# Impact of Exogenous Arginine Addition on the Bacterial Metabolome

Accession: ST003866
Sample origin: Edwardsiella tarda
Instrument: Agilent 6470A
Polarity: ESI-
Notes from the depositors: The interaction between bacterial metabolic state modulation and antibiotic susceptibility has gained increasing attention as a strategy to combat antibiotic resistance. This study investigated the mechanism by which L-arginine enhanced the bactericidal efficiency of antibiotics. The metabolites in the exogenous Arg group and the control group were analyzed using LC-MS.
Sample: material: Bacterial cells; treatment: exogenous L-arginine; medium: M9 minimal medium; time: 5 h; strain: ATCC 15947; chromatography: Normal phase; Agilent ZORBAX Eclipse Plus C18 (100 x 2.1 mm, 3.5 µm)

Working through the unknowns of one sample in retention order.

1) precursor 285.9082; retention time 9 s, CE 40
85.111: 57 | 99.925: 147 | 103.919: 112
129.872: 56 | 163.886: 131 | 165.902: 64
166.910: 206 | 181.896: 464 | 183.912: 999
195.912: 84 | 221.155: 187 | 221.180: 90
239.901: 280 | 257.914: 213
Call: Likely inorganic or metal-containing ion. Confidence 0.80.

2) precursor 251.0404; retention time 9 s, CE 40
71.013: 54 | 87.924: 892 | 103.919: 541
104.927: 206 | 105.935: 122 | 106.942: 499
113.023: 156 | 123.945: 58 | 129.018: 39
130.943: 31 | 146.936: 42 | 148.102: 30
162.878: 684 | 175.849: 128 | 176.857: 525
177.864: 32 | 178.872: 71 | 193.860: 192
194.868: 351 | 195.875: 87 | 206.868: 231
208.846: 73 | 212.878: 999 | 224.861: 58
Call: Likely inorganic or metal-containing ion. Confidence 0.80. The spectrum may be mixed.

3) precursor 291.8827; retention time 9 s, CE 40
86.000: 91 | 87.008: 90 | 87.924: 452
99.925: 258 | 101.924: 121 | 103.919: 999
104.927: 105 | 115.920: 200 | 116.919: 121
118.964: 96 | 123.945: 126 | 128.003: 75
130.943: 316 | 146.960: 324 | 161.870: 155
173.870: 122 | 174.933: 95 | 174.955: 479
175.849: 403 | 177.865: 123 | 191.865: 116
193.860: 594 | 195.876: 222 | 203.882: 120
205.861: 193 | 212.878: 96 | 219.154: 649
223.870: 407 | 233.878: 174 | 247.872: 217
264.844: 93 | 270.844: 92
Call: Likely inorganic or metal-containing ion. Confidence 0.80. The spectrum may be mixed.

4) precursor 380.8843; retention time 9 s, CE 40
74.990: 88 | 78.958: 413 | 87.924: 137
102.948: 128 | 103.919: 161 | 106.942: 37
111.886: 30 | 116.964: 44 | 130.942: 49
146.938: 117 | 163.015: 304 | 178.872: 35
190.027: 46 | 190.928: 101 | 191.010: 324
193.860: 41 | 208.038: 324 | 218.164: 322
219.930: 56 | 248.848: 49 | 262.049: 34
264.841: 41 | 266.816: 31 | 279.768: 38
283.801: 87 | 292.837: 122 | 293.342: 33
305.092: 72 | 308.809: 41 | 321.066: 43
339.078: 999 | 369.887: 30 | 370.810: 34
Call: Likely inorganic or metal-containing ion. Confidence 0.80. The spectrum may be mixed.

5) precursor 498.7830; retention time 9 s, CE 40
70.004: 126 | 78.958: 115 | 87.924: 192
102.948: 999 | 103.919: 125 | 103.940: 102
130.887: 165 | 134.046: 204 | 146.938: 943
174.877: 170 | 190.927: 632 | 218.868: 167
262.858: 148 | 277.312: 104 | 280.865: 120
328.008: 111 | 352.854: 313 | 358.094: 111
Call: Likely inorganic or metal-containing ion. Confidence 0.80.

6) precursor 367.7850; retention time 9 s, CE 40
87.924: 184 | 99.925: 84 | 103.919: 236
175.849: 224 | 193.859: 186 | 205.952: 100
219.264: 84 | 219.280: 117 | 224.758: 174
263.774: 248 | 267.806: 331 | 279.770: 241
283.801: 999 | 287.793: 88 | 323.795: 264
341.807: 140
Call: Likely inorganic or metal-containing ion. Confidence 0.80.

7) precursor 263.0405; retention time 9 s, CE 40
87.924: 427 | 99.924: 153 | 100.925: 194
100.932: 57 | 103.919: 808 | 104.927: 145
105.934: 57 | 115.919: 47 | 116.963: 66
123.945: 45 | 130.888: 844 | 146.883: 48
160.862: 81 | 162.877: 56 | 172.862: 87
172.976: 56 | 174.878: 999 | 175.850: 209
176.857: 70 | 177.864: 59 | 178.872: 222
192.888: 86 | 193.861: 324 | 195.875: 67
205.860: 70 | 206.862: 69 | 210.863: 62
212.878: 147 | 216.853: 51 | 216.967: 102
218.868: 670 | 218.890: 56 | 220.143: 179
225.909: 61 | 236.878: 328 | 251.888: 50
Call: Likely inorganic or metal-containing ion. Confidence 0.80. The spectrum may be mixed.

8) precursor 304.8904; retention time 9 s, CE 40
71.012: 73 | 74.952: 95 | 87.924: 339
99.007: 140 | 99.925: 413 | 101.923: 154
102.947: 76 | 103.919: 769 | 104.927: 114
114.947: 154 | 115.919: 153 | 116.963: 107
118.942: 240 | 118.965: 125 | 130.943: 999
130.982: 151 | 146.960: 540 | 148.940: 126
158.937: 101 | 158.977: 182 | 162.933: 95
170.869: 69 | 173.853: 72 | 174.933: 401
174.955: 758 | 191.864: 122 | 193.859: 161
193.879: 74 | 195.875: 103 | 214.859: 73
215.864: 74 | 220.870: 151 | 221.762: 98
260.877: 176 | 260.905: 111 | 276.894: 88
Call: Likely inorganic or metal-containing ion. Confidence 0.80. The spectrum may be mixed.
